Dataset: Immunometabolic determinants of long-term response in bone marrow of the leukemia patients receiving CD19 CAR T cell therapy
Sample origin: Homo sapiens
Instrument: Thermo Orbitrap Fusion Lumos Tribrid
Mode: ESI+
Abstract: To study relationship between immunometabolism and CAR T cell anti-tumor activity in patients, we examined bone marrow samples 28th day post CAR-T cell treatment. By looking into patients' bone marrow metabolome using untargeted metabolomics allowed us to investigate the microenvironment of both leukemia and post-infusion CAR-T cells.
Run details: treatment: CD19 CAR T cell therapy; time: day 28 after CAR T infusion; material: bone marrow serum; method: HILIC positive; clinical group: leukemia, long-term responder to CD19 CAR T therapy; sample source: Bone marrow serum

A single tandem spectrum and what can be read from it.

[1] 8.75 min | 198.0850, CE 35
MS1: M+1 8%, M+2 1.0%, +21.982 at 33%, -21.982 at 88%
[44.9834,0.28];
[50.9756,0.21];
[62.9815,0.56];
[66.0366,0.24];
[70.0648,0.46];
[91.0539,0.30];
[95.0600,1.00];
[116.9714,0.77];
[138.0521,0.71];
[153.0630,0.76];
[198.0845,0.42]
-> [M+Na]+ of C6H13N3O3, probably Citrulline, NC(=O)NCCCC(N)C(=O)O. Likely class: Carboxylic acids and derivatives.
Peaks: 70.0648 C4H8N+ | 95.0600 C5H7N2+ | 138.0521 C5H9NNaO2+ loss of CH4N2O | 153.0630 C5H10N2NaO2+ loss of CH3NO | 198.0845 precursor
Chance of each structure for C6H13N3O3 [M+Na]+: 0.72 Citrulline, NC(=O)NCCCC(N)C(=O)O | 0.28 not listed
